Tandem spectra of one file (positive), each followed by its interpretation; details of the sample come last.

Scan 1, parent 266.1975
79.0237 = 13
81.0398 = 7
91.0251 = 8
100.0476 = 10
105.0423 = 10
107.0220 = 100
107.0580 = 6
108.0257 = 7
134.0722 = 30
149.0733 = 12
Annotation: Candidate ion formulas, none certain: C12H28NO5+ (score 0.69, explains 52%). Retention 224 s.

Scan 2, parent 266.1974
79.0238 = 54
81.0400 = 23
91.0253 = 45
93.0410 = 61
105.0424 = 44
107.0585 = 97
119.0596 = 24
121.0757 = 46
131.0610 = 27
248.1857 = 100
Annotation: Precursor loses H2O to 248.1857. Small ions: 121.0757 C7H9N2+, 119.0596 C7H7N2+. Retention 232 s.

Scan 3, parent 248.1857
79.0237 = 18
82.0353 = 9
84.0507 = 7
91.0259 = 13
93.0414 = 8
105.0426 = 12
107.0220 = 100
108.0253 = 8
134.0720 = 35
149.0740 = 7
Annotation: Candidate ion formulas, none certain: C12H26NO4+ (score 0.81, explains 51%). Retention 224 s.

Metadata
Species: Chalciporus piperatus
Mass spectrometer: impact HD
Material: mushroom fruiting body tissue
Extract: methanol
Setting: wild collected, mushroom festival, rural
Project: Mount Pisgah Mushrooms 2019 Samples
